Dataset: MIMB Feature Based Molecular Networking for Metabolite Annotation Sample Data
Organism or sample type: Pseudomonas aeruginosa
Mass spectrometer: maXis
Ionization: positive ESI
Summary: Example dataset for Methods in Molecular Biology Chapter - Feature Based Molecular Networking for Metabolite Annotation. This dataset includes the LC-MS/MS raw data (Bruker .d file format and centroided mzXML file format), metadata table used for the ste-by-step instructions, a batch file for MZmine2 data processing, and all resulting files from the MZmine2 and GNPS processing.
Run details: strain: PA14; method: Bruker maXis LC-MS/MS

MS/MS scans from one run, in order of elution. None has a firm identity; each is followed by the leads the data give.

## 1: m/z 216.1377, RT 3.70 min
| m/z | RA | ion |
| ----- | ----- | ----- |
| 74.931 | 66 |  |
| 84.011 | 40 |  |
| 89.046 | 30 |  |
| 97.992 | 25 |  |
| 98.976 | 141 |  |
| 102.996 | 65 |  |
| 107.060 | 28 |  |
| 113.010 | 41 |  |
| 114.946 | 28 |  |
| 116.000 | 29 |  |
| 127.990 | 27 |  |
| 130.066 | 113 |  |
| 131.075 | 27 |  |
| 132.959 | 76 |  |
| 142.064 | 32 |  |
| 142.958 | 26 |  |
| 144.083 | 41 |  |
| 145.055 | 50 |  |
| 146.063 | 69 |  |
| 155.030 | 29 |  |
| 158.063 | 112 |  |
| 159.067 | 1000 | C10H9NO+• |
| 159.098 | 38 |  |
| 160.072 | 175 |  |
| 171.038 | 33 |  |
| 172.076 | 101 | C11H10NO+ |
| 184.081 | 28 |  |
| 216.139 | 387 | C14H18NO+ (precursor) |
[M+H]+ of C14H17NO; best candidate, uncertain: Pseudane V, CCCCCc1cc(=O)c2ccccc2[nH]1. Class: Quinolines and derivatives. A better scan would help confirm this. Confidence 0.51.
Candidates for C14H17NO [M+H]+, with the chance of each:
  Pseudane V, CCCCCc1cc(=O)c2ccccc2[nH]1 (51%)
  2-isopentylquinoline-4-one, CC(C)CCc1cc(=O)c2ccccc2[nH]1 (9%)
  not listed (40%)

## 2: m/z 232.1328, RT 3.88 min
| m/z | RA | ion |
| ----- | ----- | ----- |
| 101.007 | 55 |  |
| 106.064 | 51 |  |
| 107.034 | 47 |  |
| 108.051 | 46 |  |
| 109.929 | 65 |  |
| 121.013 | 79 |  |
| 121.046 | 46 |  |
| 130.012 | 88 |  |
| 130.064 | 80 |  |
| 131.072 | 84 |  |
| 132.075 | 50 |  |
| 142.037 | 53 |  |
| 143.071 | 87 |  |
| 146.061 | 80 | C9H8NO+ |
| 149.055 | 49 |  |
| 158.059 | 190 |  |
| 159.067 | 1000 | C10H9NO+• |
| 160.074 | 258 |  |
| 162.051 | 165 |  |
| 172.076 | 208 | C11H10NO+ |
| 176.910 | 50 |  |
| 183.068 | 85 |  |
| 183.102 | 64 |  |
| 184.074 | 83 |  |
| 186.095 | 55 |  |
| 198.094 | 166 |  |
| 228.139 | 152 |  |
| 232.133 | 92 | C14H18NO2+ (precursor) |
C14H18NO2+; most likely C14H17NO2 as [M+H]+. No structure assigned. Confidence 0.81.
Candidates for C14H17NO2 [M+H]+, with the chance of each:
  4-(2-hydroxy-3-methylbutyl)-1H-quinolin-2-one, CC(C)C(O)Cc1cc(=O)[nH]c2ccccc12 (9%)
  CC(CO)CCc1cc(=O)c2ccccc2[nH]1 (in silico) (4%)
  not listed (87%)

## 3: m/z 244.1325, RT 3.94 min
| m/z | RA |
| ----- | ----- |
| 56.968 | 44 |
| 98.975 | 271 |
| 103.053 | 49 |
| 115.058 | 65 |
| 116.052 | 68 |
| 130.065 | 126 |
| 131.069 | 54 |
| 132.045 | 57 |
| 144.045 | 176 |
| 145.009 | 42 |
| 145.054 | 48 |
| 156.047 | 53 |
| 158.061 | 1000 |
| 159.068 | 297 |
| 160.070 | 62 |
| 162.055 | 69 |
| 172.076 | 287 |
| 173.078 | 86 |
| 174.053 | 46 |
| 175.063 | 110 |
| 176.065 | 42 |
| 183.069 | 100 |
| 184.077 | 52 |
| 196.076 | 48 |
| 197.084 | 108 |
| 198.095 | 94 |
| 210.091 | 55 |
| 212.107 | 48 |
C15H18NO2+; most likely C15H17NO2 as [M+H]+. No structure assigned.

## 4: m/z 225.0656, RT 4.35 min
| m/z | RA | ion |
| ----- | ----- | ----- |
| 91.055 | 53 |  |
| 98.976 | 232 |  |
| 121.100 | 48 |  |
| 124.033 | 50 |  |
| 125.098 | 56 |  |
| 125.987 | 43 |  |
| 130.049 | 32 |  |
| 140.002 | 96 |  |
| 140.959 | 42 |  |
| 141.016 | 41 |  |
| 149.022 | 72 |  |
| 150.048 | 35 |  |
| 150.064 | 30 |  |
| 152.963 | 35 |  |
| 153.041 | 38 |  |
| 162.105 | 34 |  |
| 179.061 | 304 | C12H7N2+ |
| 180.067 | 739 | C12H8N2+• |
| 181.075 | 290 |  |
| 185.081 | 30 |  |
| 202.985 | 32 |  |
| 207.054 | 1000 | C13H7N2O+ |
| 208.060 | 397 |  |
| 209.066 | 39 |  |
| 210.068 | 48 |  |
| 222.987 | 37 |  |
| 223.112 | 41 |  |
| 225.067 | 84 | C13H9N2O2+ (precursor) |
[M+H]+ of C13H8N2O2; best candidate, uncertain: phenazine-1-carboxylic acid, O=C(O)c1cccc2nc3ccccc3nc12. Confidence 0.58.
Candidates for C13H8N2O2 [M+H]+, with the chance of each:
  phenazine-1-carboxylic acid, O=C(O)c1cccc2nc3ccccc3nc12 (58%)
  phenazine-2-carboxylic acid, O=C(O)c1ccc2nc3ccccc3nc2c1 (3%)
  not listed (39%)

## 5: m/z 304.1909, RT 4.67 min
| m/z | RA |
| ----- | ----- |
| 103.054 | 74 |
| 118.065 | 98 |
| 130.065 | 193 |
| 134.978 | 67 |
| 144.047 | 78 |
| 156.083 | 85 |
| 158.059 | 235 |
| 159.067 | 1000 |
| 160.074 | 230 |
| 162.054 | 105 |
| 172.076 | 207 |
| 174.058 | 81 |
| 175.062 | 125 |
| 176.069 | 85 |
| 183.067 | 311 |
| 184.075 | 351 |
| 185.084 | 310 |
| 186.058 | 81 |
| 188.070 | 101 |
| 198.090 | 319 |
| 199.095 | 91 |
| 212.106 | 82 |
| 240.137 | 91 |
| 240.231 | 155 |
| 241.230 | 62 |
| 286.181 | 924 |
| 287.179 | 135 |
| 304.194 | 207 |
Tentative formulas, best first: C18H26NO3+ (55% of fragment height). The first would be C18H25NO3 as [M+H]+. Assuming C18H26NO3+: main product ions: 286.181 C18H24NO2+, 240.137 C16H18NO+, 188.070 C11H10NO2+, 172.076 C11H10NO+, 158.059 C10H8NO+, 130.065 C9H8N+, 118.065 C8H8N+, 103.054 C8H7+. Neutral losses: H2O to 286.181.

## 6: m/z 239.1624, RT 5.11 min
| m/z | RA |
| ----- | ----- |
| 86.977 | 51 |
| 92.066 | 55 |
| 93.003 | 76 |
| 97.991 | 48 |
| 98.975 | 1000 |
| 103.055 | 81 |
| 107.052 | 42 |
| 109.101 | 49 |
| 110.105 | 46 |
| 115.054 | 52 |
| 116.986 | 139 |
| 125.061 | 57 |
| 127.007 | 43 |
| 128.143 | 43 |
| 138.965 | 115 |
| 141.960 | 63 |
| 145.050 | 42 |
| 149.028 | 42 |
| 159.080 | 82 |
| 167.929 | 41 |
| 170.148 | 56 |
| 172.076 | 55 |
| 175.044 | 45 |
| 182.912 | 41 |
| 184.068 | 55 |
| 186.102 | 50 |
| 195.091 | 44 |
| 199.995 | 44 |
Unknown.

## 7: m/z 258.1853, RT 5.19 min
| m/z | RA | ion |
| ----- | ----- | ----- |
| 98.976 | 205 |  |
| 116.985 | 30 |  |
| 130.066 | 48 | C9H8N+ |
| 133.052 | 22 |  |
| 144.046 | 21 |  |
| 146.064 | 36 |  |
| 147.067 | 77 |  |
| 159.068 | 1000 | C10H9NO+• |
| 160.072 | 114 |  |
| 160.993 | 26 |  |
| 168.085 | 30 |  |
| 172.075 | 347 | C11H10NO+ |
| 173.081 | 103 |  |
| 174.086 | 23 |  |
| 175.063 | 322 |  |
| 175.088 | 24 |  |
| 176.067 | 22 |  |
| 182.980 | 22 |  |
| 184.076 | 177 |  |
| 185.080 | 53 |  |
| 186.091 | 43 | C12H12NO+ |
| 188.070 | 62 |  |
| 229.044 | 34 |  |
| 244.066 | 24 |  |
| 256.169 | 45 |  |
| 258.185 | 754 | C17H24NO+ (precursor) |
C17H24NO+; most likely C17H23NO as [M+H]+. No structure assigned. A better scan would help confirm this. Confidence 0.74.

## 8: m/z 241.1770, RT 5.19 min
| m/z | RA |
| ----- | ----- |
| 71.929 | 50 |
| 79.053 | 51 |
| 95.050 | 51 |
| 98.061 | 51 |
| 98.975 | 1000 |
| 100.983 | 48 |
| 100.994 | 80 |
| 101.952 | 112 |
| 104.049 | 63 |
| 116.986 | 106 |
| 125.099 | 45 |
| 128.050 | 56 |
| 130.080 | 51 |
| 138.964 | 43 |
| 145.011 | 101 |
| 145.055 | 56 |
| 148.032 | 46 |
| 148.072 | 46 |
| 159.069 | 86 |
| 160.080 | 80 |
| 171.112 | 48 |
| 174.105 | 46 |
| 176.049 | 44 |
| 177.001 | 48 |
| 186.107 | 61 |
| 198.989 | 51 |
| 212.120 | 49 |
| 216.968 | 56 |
Best ion formula, uncertain: C12H26NaO3+. Another ion of the same compound would help confirm this. Much of the strong signal is not assigned to this ion.

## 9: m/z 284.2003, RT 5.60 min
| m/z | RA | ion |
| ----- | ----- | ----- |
| 116.051 | 23 |  |
| 120.045 | 32 |  |
| 130.066 | 64 | C9H8N+ |
| 144.045 | 102 | C9H6NO+ |
| 145.055 | 21 |  |
| 158.060 | 91 | C10H8NO+ |
| 159.068 | 1000 | C10H9NO+• |
| 160.072 | 106 |  |
| 162.055 | 114 |  |
| 172.075 | 219 | C11H10NO+ |
| 173.082 | 32 |  |
| 175.064 | 60 |  |
| 183.069 | 23 |  |
| 184.076 | 52 | C12H10NO+ |
| 185.079 | 32 |  |
| 186.057 | 32 |  |
| 186.091 | 361 | C12H12NO+ |
| 187.095 | 34 |  |
| 198.091 | 49 | C13H12NO+ |
| 200.109 | 37 |  |
| 214.123 | 48 | C14H16NO+ |
| 270.182 | 33 |  |
| 284.201 | 63 | C19H26NO+ (precursor) |
C19H26NO+; most likely C19H25NO as [M+H]+. No structure assigned. Class: Quinolines and derivatives. Confidence 0.87.
Candidates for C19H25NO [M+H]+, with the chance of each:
  CCCCCCCC=CCc1cc(=O)c2ccccc2[nH]1 (in silico) (10%)
  not listed (90%)

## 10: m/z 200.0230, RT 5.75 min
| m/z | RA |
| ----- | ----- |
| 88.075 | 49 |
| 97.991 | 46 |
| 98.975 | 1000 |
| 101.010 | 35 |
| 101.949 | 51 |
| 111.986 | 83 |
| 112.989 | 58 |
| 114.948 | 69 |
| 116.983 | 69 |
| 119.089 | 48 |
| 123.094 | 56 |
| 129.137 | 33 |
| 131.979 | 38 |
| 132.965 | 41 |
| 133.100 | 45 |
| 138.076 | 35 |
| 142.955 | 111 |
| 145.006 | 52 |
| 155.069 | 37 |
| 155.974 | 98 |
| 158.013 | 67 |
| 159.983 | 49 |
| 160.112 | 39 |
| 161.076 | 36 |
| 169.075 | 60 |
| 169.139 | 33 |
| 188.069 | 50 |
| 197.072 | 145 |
Reads as inorganic or metal-containing ion. A better scan would help confirm this. Confidence 0.78.

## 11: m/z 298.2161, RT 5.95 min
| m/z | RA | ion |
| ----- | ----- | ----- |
| 130.066 | 43 | C9H8N+ |
| 145.051 | 47 |  |
| 158.061 | 50 | C10H8NO+ |
| 159.067 | 1000 | C10H9NO+• |
| 160.072 | 166 |  |
| 172.075 | 859 | C11H10NO+ |
| 173.081 | 197 |  |
| 184.075 | 53 | C12H10NO+ |
| 185.083 | 28 |  |
| 186.090 | 72 |  |
| 198.090 | 78 |  |
| 199.099 | 36 |  |
| 200.108 | 29 |  |
| 298.216 | 833 | C20H28NO+ (precursor) |
[M+H]+ of C20H27NO; a weak lead is CCCCCCCCC=CCc1cc(=O)c2ccccc2[nH]1 or something close to it. Class: Quinolines and derivatives. Confidence 0.53.
Candidates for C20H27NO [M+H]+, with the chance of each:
  CCCCCCCCC=CCc1cc(=O)c2ccccc2[nH]1 (53%)
  2-[(E)-dec-1-enyl]-1-methylquinolin-4-one, CCCCCCCCC=Cc1cc(=O)c2ccccc2n1C (6%)
  2-octyl-1-prop-1-enylquinolin-4-one, CC=Cn1c(CCCCCCCC)cc(=O)c2ccccc21 (4%)
  not listed (37%)

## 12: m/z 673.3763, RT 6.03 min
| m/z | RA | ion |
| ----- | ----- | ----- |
| 85.029 | 22 | C4H5O2+ |
| 129.055 | 28 | C6H9O3+ |
| 147.066 | 12 |  |
| 153.056 | 12 |  |
| 153.128 | 40 | C10H17O+ |
| 154.130 | 15 |  |
| 169.047 | 25 | C6H10NaO4+ |
| 171.138 | 22 | C10H19O2+ |
| 172.143 | 14 |  |
| 187.056 | 11 |  |
| 211.129 | 100 | C10H20NaO3+ |
| 245.033 | 17 |  |
| 315.104 | 333 | C12H20NaO8+ |
| 316.108 | 70 |  |
| 317.113 | 12 |  |
| 333.116 | 44 | C12H22NaO9+ |
| 357.188 | 49 | C16H30NaO7+ |
| 373.152 | 16 |  |
| 381.261 | 406 | C20H38NaO5+ |
| 382.264 | 82 |  |
| 383.269 | 12 |  |
| 503.247 | 146 |  |
| 504.251 | 26 |  |
| 505.254 | 11 |  |
| 519.214 | 17 |  |
| 527.319 | 170 | C26H48NaO9+ |
| 528.321 | 47 |  |
| 673.377 | 1000 | C32H58NaO13+ (precursor) |
[M+Na]+ of C32H58O13; a weak lead is Rha-Rha-C10-C10, CCCCCCCC(CC(=O)O)OC(=O)CC(CCCCCCC)OC1OC(C)C(O)C(O)C1OC1OC(C)C(O)C(O)C1O or something close to it. Class: Fatty Acyls. Confidence 0.66.
Candidates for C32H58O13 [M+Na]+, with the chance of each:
  Rha-Rha-C10-C10, CCCCCCCC(CC(=O)O)OC(=O)CC(CCCCCCC)OC1OC(C)C(O)C(O)C1OC1OC(C)C(O)C(O)C1O (66%)
  CCCCCCCC(CC(=O)O)OC(=O)CC(CCCCCCC)OC1OC(C)C(O)C(OC2OC(C)C(O)C(O)C2O)C1O (6%)
  CCCCCCCC(CC(=O)O)OC(=O)CC(CCCCCCC)OC1(OC2OC(C)C(O)C(O)C2O)COC(C)C(O)C1O (5%)
  CCCCCC(C)C(CC(=O)O)OC(=O)CC(OC1OC(C)C(O)C(O)C1OC1OC(C)C(O)C(O)C1O)C(C)CCCCC (4%)
  not listed (19%)

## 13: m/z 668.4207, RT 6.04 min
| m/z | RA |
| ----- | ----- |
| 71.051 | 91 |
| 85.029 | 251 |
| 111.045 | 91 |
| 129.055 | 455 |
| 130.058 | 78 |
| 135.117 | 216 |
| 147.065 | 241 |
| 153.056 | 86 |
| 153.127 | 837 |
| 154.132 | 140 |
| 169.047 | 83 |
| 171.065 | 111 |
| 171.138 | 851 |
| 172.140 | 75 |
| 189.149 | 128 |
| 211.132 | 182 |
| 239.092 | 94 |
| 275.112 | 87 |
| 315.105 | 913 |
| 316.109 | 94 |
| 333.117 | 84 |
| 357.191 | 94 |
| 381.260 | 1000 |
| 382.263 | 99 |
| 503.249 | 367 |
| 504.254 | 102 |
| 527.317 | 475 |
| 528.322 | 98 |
C32H62NO13+; most likely C32H58O13 as [M+NH4]+. No structure assigned.

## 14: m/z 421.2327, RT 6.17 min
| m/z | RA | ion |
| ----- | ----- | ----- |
| 81.070 | 51 | C6H9+ |
| 85.105 | 87 |  |
| 141.129 | 53 |  |
| 146.982 | 548 | C2H5NaO4P+ |
| 151.049 | 71 |  |
| 159.136 | 51 |  |
| 160.968 | 62 |  |
| 165.055 | 59 | C9H9O3+ |
| 170.999 | 50 |  |
| 180.119 | 47 |  |
| 196.012 | 54 |  |
| 203.049 | 109 |  |
| 221.057 | 308 |  |
| 222.053 | 94 |  |
| 227.044 | 55 |  |
| 261.094 | 51 |  |
| 271.919 | 50 |  |
| 280.976 | 51 |  |
| 299.967 | 48 |  |
| 313.204 | 49 |  |
| 321.145 | 519 | C12H27NaO6P+ |
| 322.147 | 48 |  |
| 322.309 | 263 |  |
| 323.230 | 75 |  |
| 333.040 | 49 |  |
| 335.155 | 49 |  |
| 361.283 | 47 |  |
| 421.231 | 1000 | C18H39NaO7P+ (precursor) |
[M+Na]+ of C18H39O7P; best candidate, uncertain: Tri(butoxyethyl)phosphate, CCCCOCCOP(=O)(OCCOCCCC)OCCOCCCC. Class: Organic phosphoric acids and derivatives. Confidence 0.58.
Candidates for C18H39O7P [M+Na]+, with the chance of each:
  Tri(butoxyethyl)phosphate, CCCCOCCOP(=O)(OCCOCCCC)OCCOCCCC (63%)
  not listed (37%)

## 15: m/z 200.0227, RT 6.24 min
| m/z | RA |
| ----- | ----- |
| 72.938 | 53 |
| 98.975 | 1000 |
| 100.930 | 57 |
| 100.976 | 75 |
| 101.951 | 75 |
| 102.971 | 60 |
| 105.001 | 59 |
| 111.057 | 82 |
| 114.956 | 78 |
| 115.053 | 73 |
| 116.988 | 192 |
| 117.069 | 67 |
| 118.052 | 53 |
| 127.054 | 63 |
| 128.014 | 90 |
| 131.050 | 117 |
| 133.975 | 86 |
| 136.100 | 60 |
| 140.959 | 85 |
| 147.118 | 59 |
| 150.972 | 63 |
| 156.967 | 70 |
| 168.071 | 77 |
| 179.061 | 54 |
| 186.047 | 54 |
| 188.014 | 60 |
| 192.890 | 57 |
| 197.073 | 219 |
Not annotated.

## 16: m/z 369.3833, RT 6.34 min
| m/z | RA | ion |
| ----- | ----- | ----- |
| 70.982 | 44 |  |
| 75.947 | 59 |  |
| 81.072 | 42 |  |
| 97.100 | 43 |  |
| 102.990 | 55 |  |
| 115.009 | 43 |  |
| 121.099 | 53 |  |
| 129.956 | 51 |  |
| 135.119 | 63 |  |
| 140.994 | 42 |  |
| 144.031 | 44 |  |
| 149.128 | 43 |  |
| 163.087 | 44 |  |
| 170.134 | 48 |  |
| 193.041 | 45 |  |
| 206.952 | 46 |  |
| 209.090 | 78 |  |
| 222.964 | 46 |  |
| 228.910 | 47 |  |
| 237.032 | 58 |  |
| 263.018 | 47 |  |
| 268.266 | 122 | C17H34NO+ |
| 269.259 | 45 | C16H33N2O+ |
| 314.138 | 56 |  |
| 324.325 | 1000 | C21H42NO+ |
| 325.332 | 205 |  |
| 326.336 | 46 |  |
| 369.383 | 266 | C23H49N2O+ (precursor) |
C23H49N2O+; most likely C23H48N2O as [M+H]+. No structure assigned. Confidence 0.86.
Candidates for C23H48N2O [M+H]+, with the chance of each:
  Stearamidopropyl dimethylamine, CCCCCCCCCCCCCCCCCC(=O)NCCCN(C)C (33%)
  N-[3-(dimethylamino)propyl]-16-methylheptadecanamide, CC(C)CCCCCCCCCCCCCCC(=O)NCCCN(C)C (12%)
  N-[1-(dimethylamino)propan-2-yl]octadecanamide, CCCCCCCCCCCCCCCCCC(=O)NC(C)CN(C)C (4%)
  not listed (51%)

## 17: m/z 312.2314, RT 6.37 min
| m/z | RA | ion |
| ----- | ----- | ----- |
| 77.962 | 27 |  |
| 97.992 | 21 |  |
| 101.102 | 29 |  |
| 120.044 | 23 |  |
| 130.063 | 23 |  |
| 135.006 | 21 |  |
| 144.043 | 139 |  |
| 145.054 | 23 |  |
| 155.155 | 25 |  |
| 158.062 | 105 |  |
| 159.068 | 1000 | C10H9NO+• |
| 160.071 | 134 |  |
| 162.054 | 156 |  |
| 172.075 | 196 | C11H10NO+ |
| 173.084 | 102 | C11H11NO+• |
| 174.089 | 33 |  |
| 175.062 | 41 |  |
| 184.073 | 50 |  |
| 186.090 | 224 | C12H12NO+ |
| 187.094 | 53 |  |
| 188.072 | 29 |  |
| 198.093 | 28 |  |
| 200.105 | 61 |  |
| 214.123 | 64 | C14H16NO+ |
| 228.135 | 29 |  |
| 298.215 | 47 | C20H28NO+ |
| 310.344 | 25 |  |
| 312.232 | 99 | C21H30NO+ (precursor) |
C21H30NO+; most likely C21H29NO as [M+H]+. No structure assigned. A better scan would help confirm this. Confidence 0.85.
Candidates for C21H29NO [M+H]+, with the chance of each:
  CCCCCCCCC=CCCc1cc(=O)c2ccccc2[nH]1 (in silico) (7%)
  2-(3'-(2'-hexylcyclopropyl)propyl)-4-hydroxyquinoline, CCCCCCC1CC1CCCc1cc(=O)c2ccccc2[nH]1 (6%)
  not listed (87%)

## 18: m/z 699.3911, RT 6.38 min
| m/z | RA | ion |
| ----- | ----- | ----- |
| 85.029 | 15 |  |
| 129.063 | 9 |  |
| 135.116 | 11 |  |
| 137.132 | 14 |  |
| 143.075 | 9 |  |
| 147.065 | 22 | C6H11O4+ |
| 152.159 | 11 |  |
| 153.131 | 9 |  |
| 154.133 | 16 |  |
| 169.046 | 37 |  |
| 171.067 | 13 |  |
| 171.139 | 14 |  |
| 172.142 | 14 |  |
| 211.130 | 89 | C10H20NaO3+ |
| 212.133 | 19 |  |
| 315.105 | 339 | C12H20NaO8+ |
| 316.109 | 37 |  |
| 317.113 | 21 |  |
| 333.115 | 65 |  |
| 334.120 | 13 |  |
| 357.186 | 40 | C25H25O2+ |
| 407.277 | 420 | C22H40NaO5+ |
| 408.280 | 118 |  |
| 503.248 | 165 |  |
| 504.249 | 47 |  |
| 553.334 | 174 | C28H50NaO9+ |
| 554.339 | 63 |  |
| 699.391 | 1000 | C34H60NaO13+ (precursor) |
C34H60NaO13+; most likely C34H60O13 as [M+Na]+. No structure assigned. Class: Fatty Acyls. Confidence 0.97.
Candidates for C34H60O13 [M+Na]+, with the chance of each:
  CCCCCCCC=CC(CC(=O)O)OC(=O)CC(CCCCCCC)OC1OC(C)C(O)C(O)C1OC1OC(C)C(O)C(O)C1O (in silico) (12%)
  not listed (88%)

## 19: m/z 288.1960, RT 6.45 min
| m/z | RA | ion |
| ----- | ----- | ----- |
| 98.976 | 53 |  |
| 120.044 | 101 | C7H6NO+ |
| 130.067 | 58 |  |
| 133.054 | 34 |  |
| 134.061 | 37 |  |
| 146.059 | 180 | C9H8NO+ |
| 147.070 | 151 |  |
| 148.073 | 62 |  |
| 152.980 | 33 |  |
| 158.058 | 32 |  |
| 159.066 | 39 |  |
| 174.055 | 58 | C10H8NO2+ |
| 175.063 | 1000 | C10H9NO2+• |
| 176.066 | 119 |  |
| 179.001 | 42 |  |
| 186.056 | 361 |  |
| 187.054 | 37 |  |
| 188.072 | 259 |  |
| 189.082 | 67 |  |
| 190.082 | 32 |  |
| 200.070 | 39 |  |
| 202.086 | 63 | C12H12NO2+ |
| 209.083 | 72 |  |
| 227.061 | 31 |  |
| 227.095 | 70 |  |
| 227.143 | 33 |  |
| 286.182 | 205 |  |
| 288.195 | 926 | C18H26NO2+ (precursor) |
The ion is C18H26NO2+. A better scan would help confirm this. Confidence 0.98.
